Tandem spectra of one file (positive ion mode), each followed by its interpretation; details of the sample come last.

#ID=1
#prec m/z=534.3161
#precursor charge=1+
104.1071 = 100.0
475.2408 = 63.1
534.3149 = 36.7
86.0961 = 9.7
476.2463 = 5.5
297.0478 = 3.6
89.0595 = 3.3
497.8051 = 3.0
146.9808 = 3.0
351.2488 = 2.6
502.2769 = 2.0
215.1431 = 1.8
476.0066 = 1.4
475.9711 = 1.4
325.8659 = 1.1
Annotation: A weak lead: LPC 16:0;O, C24H50NO8P, [M+Na]+.
Fragment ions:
- 86.0961: C5H12N+
- 104.1071: C5H14NO+
- 475.2408: C21H41NaO8P+ (C3H9N lost)
- 534.3149: C24H50NNaO8P+ (precursor)

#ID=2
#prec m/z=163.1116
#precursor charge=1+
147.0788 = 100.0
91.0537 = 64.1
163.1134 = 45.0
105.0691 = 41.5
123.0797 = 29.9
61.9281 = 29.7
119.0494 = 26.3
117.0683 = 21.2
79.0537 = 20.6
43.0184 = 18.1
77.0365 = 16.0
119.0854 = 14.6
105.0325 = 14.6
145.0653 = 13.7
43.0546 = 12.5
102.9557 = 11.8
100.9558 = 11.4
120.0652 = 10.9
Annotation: Best ion formula, uncertain: C11H15O+. The call may need more than this one scan.
Fragment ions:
- 43.0184: C2H3O+ (C9H12 lost)
- 43.0546: C3H7+ (C8H8O lost)
- 79.0537: C6H7+ (C5H8O lost)
- 91.0537: C7H7+ (C4H8O lost)
- 105.0325: C7H5O+ (C4H10 lost)
- 105.0691: C8H9+ (C3H6O lost)
- 119.0494: C8H7O+ (C3H8 lost)
- 119.0854: C9H11+ (C2H4O lost)
- 123.0797: C8H11O+ (C3H4 lost)

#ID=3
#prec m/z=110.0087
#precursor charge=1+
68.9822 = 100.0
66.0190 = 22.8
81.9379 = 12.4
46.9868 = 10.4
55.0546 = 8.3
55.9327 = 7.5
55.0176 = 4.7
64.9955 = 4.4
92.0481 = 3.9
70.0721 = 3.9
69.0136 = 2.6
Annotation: Reads as inorganic or metal-containing ion.

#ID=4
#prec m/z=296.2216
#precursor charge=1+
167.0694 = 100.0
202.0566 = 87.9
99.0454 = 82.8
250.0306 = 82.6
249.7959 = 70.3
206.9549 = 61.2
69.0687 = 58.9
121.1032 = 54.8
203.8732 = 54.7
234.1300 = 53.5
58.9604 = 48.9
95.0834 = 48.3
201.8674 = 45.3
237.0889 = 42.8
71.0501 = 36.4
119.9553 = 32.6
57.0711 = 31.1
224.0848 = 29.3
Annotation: Composition C17H30NO3+; not identified further. Much of the strong signal is not assigned to this ion.

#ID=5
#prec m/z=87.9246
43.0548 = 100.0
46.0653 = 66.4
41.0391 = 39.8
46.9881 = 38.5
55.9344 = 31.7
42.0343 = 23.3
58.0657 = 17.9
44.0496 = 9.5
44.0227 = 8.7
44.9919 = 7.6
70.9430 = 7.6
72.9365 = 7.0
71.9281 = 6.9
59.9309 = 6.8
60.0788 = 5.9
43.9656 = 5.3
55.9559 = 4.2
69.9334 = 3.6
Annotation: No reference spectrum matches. No formula scored well.

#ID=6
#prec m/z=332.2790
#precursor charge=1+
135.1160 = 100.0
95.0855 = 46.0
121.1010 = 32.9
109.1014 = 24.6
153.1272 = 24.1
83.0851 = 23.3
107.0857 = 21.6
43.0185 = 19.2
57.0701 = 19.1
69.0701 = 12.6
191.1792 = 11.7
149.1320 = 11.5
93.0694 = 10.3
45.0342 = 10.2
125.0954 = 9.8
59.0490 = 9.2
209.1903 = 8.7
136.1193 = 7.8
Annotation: Likely formula C18H34O4 ([M+NH4]+, ion C18H38NO4+).
Chance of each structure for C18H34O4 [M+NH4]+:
- 29% CC(C)CC(C)(C#CC(C)(CC(C)C)OCCO)OCCO
- 71% not listed
Fragment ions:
- 43.0185: C2H3O+
- 45.0342: C2H5O+
- 57.0701: C4H9+
- 59.0490: C3H7O+
- 69.0701: C5H9+
- 83.0851: C6H11+
- 93.0694: C7H9+
- 95.0855: C7H11+
- 107.0857: C8H11+
- 109.1014: C8H13+
- 121.1010: C9H13+
- 125.0954: C8H13O+
- 135.1160: C10H15+ (C8H23NO4 lost)
- 149.1320: C11H17+ (C7H21NO4 lost)
- 153.1272: C10H17O+ (C8H21NO3 lost)

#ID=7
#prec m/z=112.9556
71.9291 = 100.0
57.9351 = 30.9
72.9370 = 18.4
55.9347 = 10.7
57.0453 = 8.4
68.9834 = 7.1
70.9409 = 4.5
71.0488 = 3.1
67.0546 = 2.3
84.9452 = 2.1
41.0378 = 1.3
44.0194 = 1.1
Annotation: Reads as inorganic or metal-containing ion.

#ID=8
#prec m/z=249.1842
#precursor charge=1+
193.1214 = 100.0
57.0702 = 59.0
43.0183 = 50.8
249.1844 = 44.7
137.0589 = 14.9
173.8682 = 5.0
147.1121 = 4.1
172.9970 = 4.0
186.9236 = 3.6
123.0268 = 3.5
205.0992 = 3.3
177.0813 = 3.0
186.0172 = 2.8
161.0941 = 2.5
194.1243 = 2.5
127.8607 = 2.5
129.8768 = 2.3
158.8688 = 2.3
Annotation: [M+H]+ of C16H24O2, probably 3',5'-Bis(tert-butyl)-4'-hydroxyacetophenone, CC(=O)c1cc(C(C)(C)C)c(O)c(C(C)(C)C)c1.
Chance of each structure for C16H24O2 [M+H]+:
- 80% 3',5'-Bis(tert-butyl)-4'-hydroxyacetophenone, CC(=O)c1cc(C(C)(C)C)c(O)c(C(C)(C)C)c1
- 3% 1-(2,3-ditert-butyl-4-hydroxyphenyl)ethanone, CC(=O)c1ccc(O)c(C(C)(C)C)c1C(C)(C)C
- 17% not listed
Fragment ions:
- 43.0183: C2H3O+
- 57.0702: C4H9+ (piece *C(C)(C)C)
- 137.0589: C8H9O2+ (C8H16 lost)
- 193.1214: C12H17O2+ (piece *c1cc(C(C)=O)cc(C(C)(C)C)c1O)
- 249.1844: C16H25O2+ (precursor)

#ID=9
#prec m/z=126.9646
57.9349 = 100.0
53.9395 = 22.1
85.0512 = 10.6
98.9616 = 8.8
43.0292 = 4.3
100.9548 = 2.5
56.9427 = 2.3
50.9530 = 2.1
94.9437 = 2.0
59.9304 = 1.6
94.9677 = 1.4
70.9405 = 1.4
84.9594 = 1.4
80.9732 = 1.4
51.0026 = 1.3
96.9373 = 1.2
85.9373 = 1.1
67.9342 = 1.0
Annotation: Reads as inorganic or metal-containing ion.

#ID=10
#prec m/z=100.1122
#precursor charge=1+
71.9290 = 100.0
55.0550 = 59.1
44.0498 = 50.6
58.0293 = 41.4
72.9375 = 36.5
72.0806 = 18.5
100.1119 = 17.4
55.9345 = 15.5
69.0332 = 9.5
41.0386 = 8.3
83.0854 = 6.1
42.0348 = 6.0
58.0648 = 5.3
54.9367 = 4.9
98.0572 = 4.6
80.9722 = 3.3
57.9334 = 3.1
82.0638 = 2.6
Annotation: Likely formula C6H13N ([M+H]+, ion C6H14N+). Much of the strong signal is not assigned to this ion.

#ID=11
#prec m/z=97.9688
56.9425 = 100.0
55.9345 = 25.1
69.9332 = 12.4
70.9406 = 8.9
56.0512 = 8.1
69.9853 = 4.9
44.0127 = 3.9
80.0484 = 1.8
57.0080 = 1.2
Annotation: Reads as inorganic or metal-containing ion.

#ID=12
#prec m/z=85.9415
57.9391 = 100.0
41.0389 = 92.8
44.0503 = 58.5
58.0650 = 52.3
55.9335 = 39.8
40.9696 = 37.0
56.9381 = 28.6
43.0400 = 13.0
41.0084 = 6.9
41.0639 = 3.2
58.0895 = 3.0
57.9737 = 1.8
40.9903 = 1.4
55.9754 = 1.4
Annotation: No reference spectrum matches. No formula scored well.

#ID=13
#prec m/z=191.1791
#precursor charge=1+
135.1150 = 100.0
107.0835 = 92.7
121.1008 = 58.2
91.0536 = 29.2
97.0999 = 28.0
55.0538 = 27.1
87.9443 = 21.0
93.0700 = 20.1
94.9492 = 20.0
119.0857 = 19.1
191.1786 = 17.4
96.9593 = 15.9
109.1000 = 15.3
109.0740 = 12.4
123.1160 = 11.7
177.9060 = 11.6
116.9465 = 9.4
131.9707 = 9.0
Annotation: Composition C14H23+; not identified further. Much of the strong signal is not assigned to this ion.

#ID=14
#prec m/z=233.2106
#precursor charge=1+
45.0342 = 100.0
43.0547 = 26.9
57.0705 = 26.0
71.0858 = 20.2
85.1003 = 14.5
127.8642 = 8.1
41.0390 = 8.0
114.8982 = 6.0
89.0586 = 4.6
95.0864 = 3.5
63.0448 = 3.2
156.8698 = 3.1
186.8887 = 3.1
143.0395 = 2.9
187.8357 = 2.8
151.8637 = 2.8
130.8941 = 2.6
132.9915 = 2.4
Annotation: Tentatively 2-(2-nonoxyethoxy)ethanol, CCCCCCCCCOCCOCCO (C13H28O3, [M+H]+). Class: Organooxygen compounds.
Chance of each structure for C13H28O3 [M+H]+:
- 70% 2-(2-nonoxyethoxy)ethanol, CCCCCCCCCOCCOCCO
- 30% not listed
Fragment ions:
- 41.0390: C3H5+ (C10H24O3 lost)
- 43.0547: C3H7+ (C10H22O3 lost)
- 45.0342: C2H5O+ (C11H24O2 lost)
- 57.0705: C4H9+ (C9H20O3 lost)
- 71.0858: C5H11+ (C8H18O3 lost)
- 85.1003: C6H13+ (C7H16O3 lost)

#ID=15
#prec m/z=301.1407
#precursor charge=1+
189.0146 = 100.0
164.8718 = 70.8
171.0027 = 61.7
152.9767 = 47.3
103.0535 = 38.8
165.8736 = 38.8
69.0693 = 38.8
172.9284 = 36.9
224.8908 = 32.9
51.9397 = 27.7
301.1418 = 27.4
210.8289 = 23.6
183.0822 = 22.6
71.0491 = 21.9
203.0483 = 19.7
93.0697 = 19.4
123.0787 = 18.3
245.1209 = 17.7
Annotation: Best ion formula, uncertain: C16H22NaO4+. Much of the strong signal is not assigned to this ion.

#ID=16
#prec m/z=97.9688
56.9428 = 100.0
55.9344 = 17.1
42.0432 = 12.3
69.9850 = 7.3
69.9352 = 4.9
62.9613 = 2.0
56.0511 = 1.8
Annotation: Reads as inorganic or metal-containing ion.

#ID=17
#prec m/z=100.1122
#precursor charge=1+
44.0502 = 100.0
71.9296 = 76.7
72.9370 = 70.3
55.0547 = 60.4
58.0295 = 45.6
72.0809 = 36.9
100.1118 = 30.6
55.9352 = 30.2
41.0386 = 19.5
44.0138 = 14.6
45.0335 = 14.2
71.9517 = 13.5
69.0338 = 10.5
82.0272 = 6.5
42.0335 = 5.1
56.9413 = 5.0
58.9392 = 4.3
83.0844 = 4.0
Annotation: Likely formula C6H13N ([M+H]+, ion C6H14N+).

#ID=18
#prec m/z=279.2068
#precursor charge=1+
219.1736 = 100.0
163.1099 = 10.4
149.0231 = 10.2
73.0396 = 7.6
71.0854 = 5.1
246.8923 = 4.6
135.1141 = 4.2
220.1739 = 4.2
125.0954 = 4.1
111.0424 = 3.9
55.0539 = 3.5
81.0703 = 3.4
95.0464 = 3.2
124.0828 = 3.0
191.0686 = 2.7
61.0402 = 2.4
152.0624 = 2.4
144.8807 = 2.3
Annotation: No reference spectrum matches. Ranked ion formulas (unconfirmed): C16H27N2O2+, score 0.33. Low-mass fragments fit 73.0396 C2H5N2O+, 71.0854 C5H11+.

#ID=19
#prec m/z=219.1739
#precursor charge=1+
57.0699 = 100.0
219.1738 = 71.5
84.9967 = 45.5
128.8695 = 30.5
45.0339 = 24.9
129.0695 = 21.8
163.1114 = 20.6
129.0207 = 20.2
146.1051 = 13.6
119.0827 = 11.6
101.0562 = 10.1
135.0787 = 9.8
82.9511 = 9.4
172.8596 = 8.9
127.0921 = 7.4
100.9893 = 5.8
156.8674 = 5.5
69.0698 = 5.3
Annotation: Likely formula C15H22O ([M+H]+, ion C15H23O+).

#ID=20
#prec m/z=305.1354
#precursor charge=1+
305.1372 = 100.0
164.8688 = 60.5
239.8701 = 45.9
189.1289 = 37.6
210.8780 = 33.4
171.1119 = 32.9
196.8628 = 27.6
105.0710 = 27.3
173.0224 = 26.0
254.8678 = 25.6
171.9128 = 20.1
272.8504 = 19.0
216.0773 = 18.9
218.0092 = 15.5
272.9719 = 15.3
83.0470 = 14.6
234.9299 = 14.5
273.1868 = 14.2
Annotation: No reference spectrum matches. No formula scored well.

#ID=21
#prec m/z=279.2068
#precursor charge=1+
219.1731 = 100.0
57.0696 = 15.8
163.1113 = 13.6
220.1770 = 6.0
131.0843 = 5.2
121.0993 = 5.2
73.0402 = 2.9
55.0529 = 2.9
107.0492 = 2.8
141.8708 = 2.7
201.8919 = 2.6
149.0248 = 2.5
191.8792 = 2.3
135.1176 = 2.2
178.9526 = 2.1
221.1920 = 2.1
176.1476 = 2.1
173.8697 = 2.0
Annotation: Likely formula C16H26N2O2 ([M+H]+, ion C16H27N2O2+). Class: Benzene and substituted derivatives.
Chance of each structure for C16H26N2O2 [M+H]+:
- 14% CN(Cc1cc(C(C)(C)C)c(O)c(C(C)(C)C)c1)N=O (in silico)
- 11% (3,5-ditert-butyl-4-hydroxyphenyl)methylurea, CC(C)(C)c1cc(CNC(N)=O)cc(C(C)(C)C)c1O
- 75% not listed
Fragment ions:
- 57.0696: C4H9+
- 131.0843: C10H11+ (C6H16N2O2 lost)
- 163.1113: C11H15O+ (C5H12N2O lost)
- 219.1731: C15H23O+ (CH4N2O lost)

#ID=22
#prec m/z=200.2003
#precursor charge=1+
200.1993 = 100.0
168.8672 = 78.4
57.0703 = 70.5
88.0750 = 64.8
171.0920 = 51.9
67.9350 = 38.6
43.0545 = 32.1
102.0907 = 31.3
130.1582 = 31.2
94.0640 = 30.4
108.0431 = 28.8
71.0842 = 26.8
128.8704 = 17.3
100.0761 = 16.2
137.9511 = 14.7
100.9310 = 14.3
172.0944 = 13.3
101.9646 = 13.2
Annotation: Likely formula C12H25NO ([M+H]+, ion C12H26NO+).

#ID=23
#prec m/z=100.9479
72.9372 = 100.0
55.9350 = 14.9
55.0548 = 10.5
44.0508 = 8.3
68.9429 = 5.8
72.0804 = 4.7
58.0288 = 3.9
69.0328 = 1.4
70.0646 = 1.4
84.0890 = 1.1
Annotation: Reads as inorganic or metal-containing ion.

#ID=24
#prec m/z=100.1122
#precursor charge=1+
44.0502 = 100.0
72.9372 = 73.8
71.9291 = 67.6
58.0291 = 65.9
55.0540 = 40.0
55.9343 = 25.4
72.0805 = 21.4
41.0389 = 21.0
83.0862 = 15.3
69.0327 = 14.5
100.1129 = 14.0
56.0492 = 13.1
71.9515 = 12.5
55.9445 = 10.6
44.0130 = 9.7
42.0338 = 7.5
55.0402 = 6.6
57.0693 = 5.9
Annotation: Likely formula C6H13N ([M+H]+, ion C6H14N+).

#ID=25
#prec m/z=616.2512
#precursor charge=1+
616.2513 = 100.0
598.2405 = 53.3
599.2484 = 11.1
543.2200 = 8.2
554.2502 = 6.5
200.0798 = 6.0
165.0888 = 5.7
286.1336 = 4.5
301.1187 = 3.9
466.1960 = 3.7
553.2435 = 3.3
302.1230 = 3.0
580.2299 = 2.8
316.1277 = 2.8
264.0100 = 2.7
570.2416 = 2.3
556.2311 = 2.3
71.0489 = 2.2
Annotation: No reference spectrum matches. Ranked ion formulas (unconfirmed): C33H37F3NO7+, score 0.35; C33H39NNaO9+, score 0.25. Losses from the precursor: H2O to 598.2405.

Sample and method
Organism or sample type: Homo sapiens
MS platform: 6545 Q-TOF LC/MS
Title: Metabolomics Workbench ST001753 - GNPS Modifying Chromatography Conditions for Improved Unknown Feature Identification in Untargeted Metabolomics
